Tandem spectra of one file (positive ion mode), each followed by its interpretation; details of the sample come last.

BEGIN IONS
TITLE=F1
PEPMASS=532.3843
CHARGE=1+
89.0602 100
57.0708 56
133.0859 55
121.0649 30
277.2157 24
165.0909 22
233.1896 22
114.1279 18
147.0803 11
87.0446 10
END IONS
[M+NH4]+ of C28H50O8, probably CC(C)(C)CC(C)(C)c1ccc(OCCOCCOCCOCCOCCOCCOCCO)cc1. Likely class: Benzene and substituted derivatives. Retention time: 32.2 min.
Peaks: 277.2157: C18H29O2+ from *CCOCCOc1ccc(C(C)(C)CC(C)(C)C)cc1; 233.1896: C16H25O+ from *CCOc1ccc(C(C)(C)CC(C)(C)C)cc1; 165.0909: C10H13O2+; 147.0803: C10H11O+; 121.0649: C8H9O+; 87.0446: C4H7O2+; 57.0708: C4H9+ from *C(C)(C)C
Possible structures for C28H50O8 [M+NH4]+ (probability): CC(C)(C)CC(C)(C)c1ccc(OCCOCCOCCOCCOCCOCCOCCO)cc1 77%; none of these 23%

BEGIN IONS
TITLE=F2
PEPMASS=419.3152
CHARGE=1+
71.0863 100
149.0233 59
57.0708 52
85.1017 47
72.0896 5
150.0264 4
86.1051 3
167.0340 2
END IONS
Ion C26H43O4+, likely [M+H]+ of C26H42O4; structure open. Likely class: Benzene and substituted derivatives. Retention time: 32.2 min.
Peaks: 149.0233: C8H5O3+; 85.1017: C6H13+; 71.0863: C5H11+; 57.0708: C4H9+
Possible structures for C26H42O4 [M+H]+ (probability): Diisononyl phthalate, CC(C)CCCCCCOC(=O)c1ccccc1C(=O)OCCCCCCC(C)C 30%; Bis(3,5,5-trimethylhexyl) phthalate, CC(CCOC(=O)c1ccccc1C(=O)OCCC(C)CC(C)(C)C)CC(C)(C)C 5%; bis(2,4-dimethylheptyl) benzene-1,2-dicarboxylate, CCCC(C)CC(C)COC(=O)c1ccccc1C(=O)OCC(C)CC(C)CCC 3%; none of these 62%

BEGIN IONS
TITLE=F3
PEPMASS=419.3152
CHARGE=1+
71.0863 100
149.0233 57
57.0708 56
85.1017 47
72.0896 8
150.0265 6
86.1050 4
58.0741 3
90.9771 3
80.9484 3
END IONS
Ion C26H43O4+, likely [M+H]+ of C26H42O4; structure open. Likely class: Benzene and substituted derivatives. Retention time: 32.2 min.
Peaks: 149.0233: C8H5O3+; 85.1017: C6H13+; 71.0863: C5H11+; 57.0708: C4H9+
Possible structures for C26H42O4 [M+H]+ (probability): Diisononyl phthalate, CC(C)CCCCCCOC(=O)c1ccccc1C(=O)OCCCCCCC(C)C 30%; Bis(3,5,5-trimethylhexyl) phthalate, CC(CCOC(=O)c1ccccc1C(=O)OCCC(C)CC(C)(C)C)CC(C)(C)C 5%; bis(2,4-dimethylheptyl) benzene-1,2-dicarboxylate, CCCC(C)CC(C)COC(=O)c1ccccc1C(=O)OCC(C)CC(C)CCC 3%; none of these 62%

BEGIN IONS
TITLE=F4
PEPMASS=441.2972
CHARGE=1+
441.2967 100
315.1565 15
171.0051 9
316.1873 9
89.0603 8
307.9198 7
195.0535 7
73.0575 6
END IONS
Tentative composition C26H42NaO4+. Retention time: 32.2 min.
Peaks: 441.2967: C26H42NaO4+ (precursor); 315.1565: C17H24NaO4+
Possible structures for C26H42O4 [M+Na]+ (probability): Diisononyl phthalate, CC(C)CCCCCCOC(=O)c1ccccc1C(=O)OCCCCCCC(C)C 47%; none of these 53%

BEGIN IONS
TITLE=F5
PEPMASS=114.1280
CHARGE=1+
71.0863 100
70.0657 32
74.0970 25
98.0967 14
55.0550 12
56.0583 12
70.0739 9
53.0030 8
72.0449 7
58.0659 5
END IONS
Tentative composition C7H16N+. Retention time: 32.2 min.
Peaks: 98.0967: C6H12N+; 74.0970: C4H12N+; 71.0863: C5H11+; 70.0657: C4H8N+; 58.0659: C3H8N+; 55.0550: C4H7+

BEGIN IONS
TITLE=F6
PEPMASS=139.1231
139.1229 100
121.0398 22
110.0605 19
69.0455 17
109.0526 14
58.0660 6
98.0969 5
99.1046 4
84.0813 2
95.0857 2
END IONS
Tentative composition C8H15N2+. The call may need more than this one scan. Retention time: 32.3 min.

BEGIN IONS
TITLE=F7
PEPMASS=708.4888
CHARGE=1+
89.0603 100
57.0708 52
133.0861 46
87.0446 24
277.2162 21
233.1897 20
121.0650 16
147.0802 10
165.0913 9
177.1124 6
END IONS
[M+NH4]+ of C36H66O12, probably Octoxynol-11, CC(C)(C)CC(C)(C)c1ccc(OCCOCCOCCOCCOCCOCCOCCOCCOCCOCCOCCO)cc1. Likely class: Benzene and substituted derivatives. Retention time: 32.3 min.
Peaks: 277.2162: C18H29O2+ from *CCOCCOc1ccc(C(C)(C)CC(C)(C)C)cc1; 233.1897: C16H25O+ from *CCOc1ccc(C(C)(C)CC(C)(C)C)cc1; 177.1124: C8H17O4+ from *CCOCCOCCOCCO; 165.0913: C10H13O2+; 147.0802: C10H11O+; 133.0861: C6H13O3+ from *CCOCCOCCO; 121.0650: C8H9O+; 89.0603: C4H9O2+ from *CCOCCO; 87.0446: C4H7O2+; 57.0708: C4H9+ from *C(C)(C)C
Possible structures for C36H66O12 [M+NH4]+ (probability): Octoxynol-11, CC(C)(C)CC(C)(C)c1ccc(OCCOCCOCCOCCOCCOCCOCCOCCOCCOCCOCCO)cc1 76%; CCCCCCCCc1ccc(OCCOCCOCCOCCOCCOCCOCCOCCOCCOCCOCCO)cc1 3%; none of these 21%

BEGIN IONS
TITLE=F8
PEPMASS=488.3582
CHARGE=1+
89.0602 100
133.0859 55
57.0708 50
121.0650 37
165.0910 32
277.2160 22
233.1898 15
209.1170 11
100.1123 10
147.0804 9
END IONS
[M+NH4]+ of C26H46O7, probably CC(C)(C)CC(C)(C)c1ccc(OCCOCCOCCOCCOCCOCCO)cc1. Likely class: Benzene and substituted derivatives. Retention time: 32.3 min.
Peaks: 233.1898: C16H25O+ from *CCOc1ccc(C(C)(C)CC(C)(C)C)cc1; 209.1170: C12H17O3+; 165.0910: C10H13O2+; 147.0804: C10H11O+; 121.0650: C8H9O+; 57.0708: C4H9+ from *C(C)(C)C
Possible structures for C26H46O7 [M+NH4]+ (probability): CC(C)(C)CC(C)(C)c1ccc(OCCOCCOCCOCCOCCOCCO)cc1 76%; none of these 24%

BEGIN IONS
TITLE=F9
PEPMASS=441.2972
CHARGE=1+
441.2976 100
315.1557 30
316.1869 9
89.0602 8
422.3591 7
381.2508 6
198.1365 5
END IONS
Ion formula C26H42NaO4+; adduct and structure open. A better scan would help confirm this. Retention time: 32.3 min.

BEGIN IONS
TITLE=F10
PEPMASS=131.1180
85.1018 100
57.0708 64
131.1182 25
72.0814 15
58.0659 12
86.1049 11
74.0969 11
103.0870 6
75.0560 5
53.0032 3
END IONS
Ion C6H15N2O+, likely [M+H]+ of C6H14N2O; structure open. Retention time: 32.3 min.

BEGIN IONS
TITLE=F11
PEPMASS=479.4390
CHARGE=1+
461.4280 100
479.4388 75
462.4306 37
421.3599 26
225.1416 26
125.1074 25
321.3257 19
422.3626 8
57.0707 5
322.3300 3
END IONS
Neutral losses: H2O to 461.4280. Low-mass fragments fit 125.1074 C7H13N2+. No confident formula. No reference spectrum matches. Retention time: 32.4 min.

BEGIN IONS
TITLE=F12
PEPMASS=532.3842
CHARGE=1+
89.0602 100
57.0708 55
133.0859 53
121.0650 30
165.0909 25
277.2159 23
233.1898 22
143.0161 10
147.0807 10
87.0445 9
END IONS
[M+NH4]+ of C28H50O8, probably CC(C)(C)CC(C)(C)c1ccc(OCCOCCOCCOCCOCCOCCOCCO)cc1. Likely class: Benzene and substituted derivatives. Retention time: 32.4 min.
Peaks: 277.2159: C18H29O2+ from *CCOCCOc1ccc(C(C)(C)CC(C)(C)C)cc1; 233.1898: C16H25O+ from *CCOc1ccc(C(C)(C)CC(C)(C)C)cc1; 165.0909: C10H13O2+; 147.0807: C10H11O+; 121.0650: C8H9O+; 87.0445: C4H7O2+; 57.0708: C4H9+ from *C(C)(C)C
Possible structures for C28H50O8 [M+NH4]+ (probability): CC(C)(C)CC(C)(C)c1ccc(OCCOCCOCCOCCOCCOCCOCCO)cc1 78%; none of these 22%

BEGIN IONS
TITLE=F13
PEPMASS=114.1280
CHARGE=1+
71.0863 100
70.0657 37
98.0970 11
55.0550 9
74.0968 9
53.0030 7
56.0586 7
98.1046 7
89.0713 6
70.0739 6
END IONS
Tentative composition C7H16N+. Retention time: 32.4 min.
Peaks: 98.0970: C6H12N+; 74.0968: C4H12N+; 71.0863: C5H11+; 70.0657: C4H8N+; 55.0550: C4H7+

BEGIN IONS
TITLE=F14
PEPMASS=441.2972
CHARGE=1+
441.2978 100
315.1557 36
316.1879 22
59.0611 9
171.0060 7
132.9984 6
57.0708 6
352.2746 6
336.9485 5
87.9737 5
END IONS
Ion formula C26H42NaO4+; adduct and structure open. A better scan would help confirm this. Retention time: 32.4 min.

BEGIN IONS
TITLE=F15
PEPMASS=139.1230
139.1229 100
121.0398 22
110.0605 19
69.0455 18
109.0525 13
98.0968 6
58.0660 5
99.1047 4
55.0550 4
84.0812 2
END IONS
Tentative composition C8H15N2+. The call may need more than this one scan. Retention time: 32.4 min.

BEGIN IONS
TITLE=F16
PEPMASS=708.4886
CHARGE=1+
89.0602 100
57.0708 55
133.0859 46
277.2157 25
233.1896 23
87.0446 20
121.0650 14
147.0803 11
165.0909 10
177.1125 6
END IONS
[M+NH4]+ of C36H66O12, probably Octoxynol-11, CC(C)(C)CC(C)(C)c1ccc(OCCOCCOCCOCCOCCOCCOCCOCCOCCOCCOCCO)cc1. Likely class: Benzene and substituted derivatives. Retention time: 32.5 min.
Peaks: 277.2157: C18H29O2+ from *CCOCCOc1ccc(C(C)(C)CC(C)(C)C)cc1; 233.1896: C16H25O+ from *CCOc1ccc(C(C)(C)CC(C)(C)C)cc1; 177.1125: C8H17O4+ from *CCOCCOCCOCCO; 165.0909: C10H13O2+; 147.0803: C10H11O+; 133.0859: C6H13O3+ from *CCOCCOCCO; 121.0650: C8H9O+; 89.0602: C4H9O2+ from *CCOCCO; 87.0446: C4H7O2+; 57.0708: C4H9+ from *C(C)(C)C
Possible structures for C36H66O12 [M+NH4]+ (probability): Octoxynol-11, CC(C)(C)CC(C)(C)c1ccc(OCCOCCOCCOCCOCCOCCOCCOCCOCCOCCOCCO)cc1 76%; CCCCCCCCc1ccc(OCCOCCOCCOCCOCCOCCOCCOCCOCCOCCOCCO)cc1 3%; none of these 21%

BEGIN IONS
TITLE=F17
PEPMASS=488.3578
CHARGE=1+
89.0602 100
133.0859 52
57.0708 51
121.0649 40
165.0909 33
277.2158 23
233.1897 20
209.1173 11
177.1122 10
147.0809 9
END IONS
[M+NH4]+ of C26H46O7, probably CC(C)(C)CC(C)(C)c1ccc(OCCOCCOCCOCCOCCOCCO)cc1. Likely class: Benzene and substituted derivatives. Retention time: 32.5 min.
Peaks: 233.1897: C16H25O+ from *CCOc1ccc(C(C)(C)CC(C)(C)C)cc1; 209.1173: C12H17O3+; 165.0909: C10H13O2+; 147.0809: C10H11O+; 121.0649: C8H9O+; 57.0708: C4H9+ from *C(C)(C)C
Possible structures for C26H46O7 [M+NH4]+ (probability): CC(C)(C)CC(C)(C)c1ccc(OCCOCCOCCOCCOCCOCCO)cc1 76%; none of these 24%

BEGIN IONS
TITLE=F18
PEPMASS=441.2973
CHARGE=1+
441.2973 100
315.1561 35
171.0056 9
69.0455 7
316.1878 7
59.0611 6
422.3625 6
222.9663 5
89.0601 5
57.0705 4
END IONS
Tentatively Diisononyl phthalate, CC(C)CCCCCCOC(=O)c1ccccc1C(=O)OCCCCCCC(C)C or a related isomer (C26H42O4, [M+Na]+). Likely class: Benzene and substituted derivatives. Retention time: 32.5 min.
Peaks: 441.2973: C26H42NaO4+ (precursor); 315.1561: C17H24NaO4+; 57.0705: C4H9+
Possible structures for C26H42O4 [M+Na]+ (probability): Diisononyl phthalate, CC(C)CCCCCCOC(=O)c1ccccc1C(=O)OCCCCCCC(C)C 25%; Dinonyl phthalate, CCCCCCCCCOC(=O)c1ccccc1C(=O)OCCCCCCCCC 14%; Bis(3,5,5-trimethylhexyl) phthalate, CC(CCOC(=O)c1ccccc1C(=O)OCCC(C)CC(C)(C)C)CC(C)(C)C 10%; bis(2,4-dimethylheptyl) benzene-1,2-dicarboxylate, CCCC(C)CC(C)COC(=O)c1ccccc1C(=O)OCC(C)CC(C)CCC 5%; Di(2,6-dimethyl-4-heptyl) phthalate, CC(C)CC(CC(C)C)OC(=O)c1ccccc1C(=O)OC(CC(C)C)CC(C)C 3%; none of these 43%

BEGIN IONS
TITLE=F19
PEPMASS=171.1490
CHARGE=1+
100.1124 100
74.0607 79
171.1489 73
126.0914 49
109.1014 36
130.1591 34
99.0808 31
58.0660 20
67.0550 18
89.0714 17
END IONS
Ion C9H19N2O+, likely [M+H]+ of C9H18N2O; structure open. Retention time: 32.5 min.
Peaks: 171.1489: C9H19N2O+ (precursor); 126.0914: C7H12NO+; 109.1014: C8H13+; 100.1124: C6H14N+; 99.0808: C6H11O+; 89.0714: C3H9N2O+; 74.0607: C3H8NO+; 67.0550: C5H7+; 58.0660: C3H8N+

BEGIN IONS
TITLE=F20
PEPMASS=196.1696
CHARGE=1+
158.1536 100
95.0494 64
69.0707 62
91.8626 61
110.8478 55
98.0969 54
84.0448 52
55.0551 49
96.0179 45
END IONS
[M+H]+ of C12H21NO; best candidate, uncertain: Pimeclone, O=C1CCCCC1CN1CCCCC1. Likely class: Piperidines. Retention time: 32.5 min.
Peaks: 158.1536: C9H20NO+; 98.0969: C6H12N+; 95.0494: C6H7O+; 84.0448: C4H6NO+; 69.0707: C5H9+; 55.0551: C4H7+
Possible structures for C12H21NO [M+H]+ (probability): Pimeclone, O=C1CCCCC1CN1CCCCC1 52%; 2-(azepan-2-yl)cyclohexan-1-one, O=C1CCCCC1C1CCCCCN1 3%; none of these 45%

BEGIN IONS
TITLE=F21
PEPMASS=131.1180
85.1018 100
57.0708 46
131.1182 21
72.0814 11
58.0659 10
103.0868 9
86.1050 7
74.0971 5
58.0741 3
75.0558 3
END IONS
Ion C6H15N2O+, likely [M+H]+ of C6H14N2O; structure open. Retention time: 32.5 min.

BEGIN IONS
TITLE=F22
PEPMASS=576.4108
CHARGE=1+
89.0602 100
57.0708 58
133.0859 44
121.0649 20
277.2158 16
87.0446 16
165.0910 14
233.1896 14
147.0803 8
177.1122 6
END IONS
[M+NH4]+ of C30H54O9, probably Anapoe-X-114, CC(C)(C)CC(C)(C)c1ccc(OCCOCCOCCOCCOCCOCCOCCOCCO)cc1. Likely class: Benzene and substituted derivatives. Retention time: 32.5 min.
Peaks: 277.2158: C18H29O2+ from *CCOCCOc1ccc(C(C)(C)CC(C)(C)C)cc1; 233.1896: C16H25O+ from *CCOc1ccc(C(C)(C)CC(C)(C)C)cc1; 177.1122: C8H17O4+ from *CCOCCOCCOCCO; 165.0910: C10H13O2+; 147.0803: C10H11O+; 133.0859: C6H13O3+ from *CCOCCOCCO; 121.0649: C8H9O+; 89.0602: C4H9O2+ from *CCOCCO; 87.0446: C4H7O2+; 57.0708: C4H9+ from *C(C)(C)C
Possible structures for C30H54O9 [M+NH4]+ (probability): Anapoe-X-114, CC(C)(C)CC(C)(C)c1ccc(OCCOCCOCCOCCOCCOCCOCCOCCO)cc1 72%; none of these 28%

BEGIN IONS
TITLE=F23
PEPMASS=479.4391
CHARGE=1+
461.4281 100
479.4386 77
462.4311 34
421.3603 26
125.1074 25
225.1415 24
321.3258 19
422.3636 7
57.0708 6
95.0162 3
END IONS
Neutral losses: H2O to 461.4281. Low-mass fragments fit 125.1074 C7H13N2+. No confident formula. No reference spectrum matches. Retention time: 32.5 min.

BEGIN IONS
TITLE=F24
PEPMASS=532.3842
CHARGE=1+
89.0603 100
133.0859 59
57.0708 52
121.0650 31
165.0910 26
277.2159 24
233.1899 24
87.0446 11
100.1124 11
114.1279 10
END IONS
[M+NH4]+ of C28H50O8, probably CC(C)(C)CC(C)(C)c1ccc(OCCOCCOCCOCCOCCOCCOCCO)cc1. Likely class: Benzene and substituted derivatives. Retention time: 32.5 min.
Peaks: 277.2159: C18H29O2+ from *CCOCCOc1ccc(C(C)(C)CC(C)(C)C)cc1; 233.1899: C16H25O+ from *CCOc1ccc(C(C)(C)CC(C)(C)C)cc1; 165.0910: C10H13O2+; 121.0650: C8H9O+; 87.0446: C4H7O2+; 57.0708: C4H9+ from *C(C)(C)C
Possible structures for C28H50O8 [M+NH4]+ (probability): CC(C)(C)CC(C)(C)c1ccc(OCCOCCOCCOCCOCCOCCOCCO)cc1 77%; none of these 23%

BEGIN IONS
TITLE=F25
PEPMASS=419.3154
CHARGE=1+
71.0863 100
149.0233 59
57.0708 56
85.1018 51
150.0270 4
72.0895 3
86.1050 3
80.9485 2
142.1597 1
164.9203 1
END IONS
Ion C26H43O4+, likely [M+H]+ of C26H42O4; structure open. Likely class: Benzene and substituted derivatives. Retention time: 32.5 min.
Peaks: 149.0233: C8H5O3+; 85.1018: C6H13+; 71.0863: C5H11+; 57.0708: C4H9+
Possible structures for C26H42O4 [M+H]+ (probability): Diisononyl phthalate, CC(C)CCCCCCOC(=O)c1ccccc1C(=O)OCCCCCCC(C)C 30%; Bis(3,5,5-trimethylhexyl) phthalate, CC(CCOC(=O)c1ccccc1C(=O)OCCC(C)CC(C)(C)C)CC(C)(C)C 5%; bis(2,4-dimethylheptyl) benzene-1,2-dicarboxylate, CCCC(C)CC(C)COC(=O)c1ccccc1C(=O)OCC(C)CC(C)CCC 3%; none of these 62%

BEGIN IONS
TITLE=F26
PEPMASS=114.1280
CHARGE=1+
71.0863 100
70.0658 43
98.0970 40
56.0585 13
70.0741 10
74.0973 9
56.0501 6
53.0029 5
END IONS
Tentative composition C7H16N+. Retention time: 32.6 min.
Peaks: 98.0970: C6H12N+; 74.0973: C4H12N+; 71.0863: C5H11+; 70.0658: C4H8N+; 56.0501: C3H6N+

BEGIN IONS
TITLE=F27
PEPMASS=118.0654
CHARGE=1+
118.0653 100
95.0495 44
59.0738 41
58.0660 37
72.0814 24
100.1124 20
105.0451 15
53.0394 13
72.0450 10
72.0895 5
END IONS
Tentative composition C8H8N+. The call may need more than this one scan. Retention time: 32.6 min.

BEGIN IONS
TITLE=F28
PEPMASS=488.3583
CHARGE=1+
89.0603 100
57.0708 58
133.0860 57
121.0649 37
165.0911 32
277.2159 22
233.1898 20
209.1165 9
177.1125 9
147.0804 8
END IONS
[M+NH4]+ of C26H46O7, probably CC(C)(C)CC(C)(C)c1ccc(OCCOCCOCCOCCOCCOCCO)cc1. Likely class: Benzene and substituted derivatives. Retention time: 32.6 min.
Peaks: 233.1898: C16H25O+ from *CCOc1ccc(C(C)(C)CC(C)(C)C)cc1; 209.1165: C12H17O3+; 165.0911: C10H13O2+; 147.0804: C10H11O+; 121.0649: C8H9O+; 57.0708: C4H9+ from *C(C)(C)C
Possible structures for C26H46O7 [M+NH4]+ (probability): CC(C)(C)CC(C)(C)c1ccc(OCCOCCOCCOCCOCCOCCO)cc1 77%; none of these 23%

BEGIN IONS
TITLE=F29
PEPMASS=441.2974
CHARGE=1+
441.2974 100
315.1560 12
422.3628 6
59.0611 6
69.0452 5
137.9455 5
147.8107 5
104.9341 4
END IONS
Tentatively Diisononyl phthalate, CC(C)CCCCCCOC(=O)c1ccccc1C(=O)OCCCCCCC(C)C or a related isomer (C26H42O4, [M+Na]+). Retention time: 32.6 min.

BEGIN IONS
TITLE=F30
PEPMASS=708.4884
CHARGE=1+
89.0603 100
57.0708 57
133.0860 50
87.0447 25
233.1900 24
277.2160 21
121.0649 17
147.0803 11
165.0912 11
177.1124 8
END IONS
[M+NH4]+ of C36H66O12, probably Octoxynol-11, CC(C)(C)CC(C)(C)c1ccc(OCCOCCOCCOCCOCCOCCOCCOCCOCCOCCOCCO)cc1. Likely class: Benzene and substituted derivatives. Retention time: 32.6 min.
Peaks: 277.2160: C18H29O2+ from *CCOCCOc1ccc(C(C)(C)CC(C)(C)C)cc1; 233.1900: C16H25O+ from *CCOc1ccc(C(C)(C)CC(C)(C)C)cc1; 177.1124: C8H17O4+ from *CCOCCOCCOCCO; 165.0912: C10H13O2+; 147.0803: C10H11O+; 133.0860: C6H13O3+ from *CCOCCOCCO; 121.0649: C8H9O+; 89.0603: C4H9O2+ from *CCOCCO; 87.0447: C4H7O2+; 57.0708: C4H9+ from *C(C)(C)C
Possible structures for C36H66O12 [M+NH4]+ (probability): Octoxynol-11, CC(C)(C)CC(C)(C)c1ccc(OCCOCCOCCOCCOCCOCCOCCOCCOCCOCCOCCO)cc1 76%; CCCCCCCCc1ccc(OCCOCCOCCOCCOCCOCCOCCOCCOCCOCCOCCO)cc1 3%; none of these 21%

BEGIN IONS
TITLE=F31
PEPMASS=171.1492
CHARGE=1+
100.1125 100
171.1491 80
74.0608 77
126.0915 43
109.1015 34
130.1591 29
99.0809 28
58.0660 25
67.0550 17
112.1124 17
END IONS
Ion C9H19N2O+, likely [M+H]+ of C9H18N2O; structure open. Retention time: 32.6 min.
Peaks: 171.1491: C9H19N2O+ (precursor); 126.0915: C7H12NO+; 112.1124: C7H14N+; 109.1015: C8H13+; 100.1125: C6H14N+; 99.0809: C6H11O+; 74.0608: C3H8NO+; 67.0550: C5H7+; 58.0660: C3H8N+

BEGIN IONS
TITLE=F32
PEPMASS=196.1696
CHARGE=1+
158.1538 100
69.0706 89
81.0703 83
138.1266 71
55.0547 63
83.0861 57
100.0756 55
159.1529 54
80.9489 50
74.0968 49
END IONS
Tentative composition C12H22NO+. Retention time: 32.6 min.
Peaks: 158.1538: C9H20NO+; 100.0756: C5H10NO+; 83.0861: C6H11+; 81.0703: C6H9+; 74.0968: C4H12N+; 69.0706: C5H9+; 55.0547: C4H7+

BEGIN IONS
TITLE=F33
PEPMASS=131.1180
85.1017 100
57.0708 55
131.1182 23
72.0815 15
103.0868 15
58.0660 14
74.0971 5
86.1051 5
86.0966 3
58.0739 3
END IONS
Ion C6H15N2O+, likely [M+H]+ of C6H14N2O; structure open. Retention time: 32.6 min.

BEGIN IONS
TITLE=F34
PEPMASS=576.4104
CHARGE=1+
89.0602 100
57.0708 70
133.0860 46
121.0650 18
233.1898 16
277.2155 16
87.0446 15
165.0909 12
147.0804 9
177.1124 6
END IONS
[M+NH4]+ of C30H54O9, probably Anapoe-X-114, CC(C)(C)CC(C)(C)c1ccc(OCCOCCOCCOCCOCCOCCOCCOCCO)cc1. Likely class: Benzene and substituted derivatives. Retention time: 32.7 min.
Peaks: 277.2155: C18H29O2+ from *CCOCCOc1ccc(C(C)(C)CC(C)(C)C)cc1; 233.1898: C16H25O+ from *CCOc1ccc(C(C)(C)CC(C)(C)C)cc1; 177.1124: C8H17O4+ from *CCOCCOCCOCCO; 165.0909: C10H13O2+; 147.0804: C10H11O+; 133.0860: C6H13O3+ from *CCOCCOCCO; 121.0650: C8H9O+; 89.0602: C4H9O2+ from *CCOCCO; 87.0446: C4H7O2+; 57.0708: C4H9+ from *C(C)(C)C
Possible structures for C30H54O9 [M+NH4]+ (probability): Anapoe-X-114, CC(C)(C)CC(C)(C)c1ccc(OCCOCCOCCOCCOCCOCCOCCOCCO)cc1 72%; none of these 28%

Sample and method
Organism listed for the study: Water
Material: drinking water passive sampler extract
Method: in-house method, reversed-phase LC-HRMS
Keywords: Network
Repository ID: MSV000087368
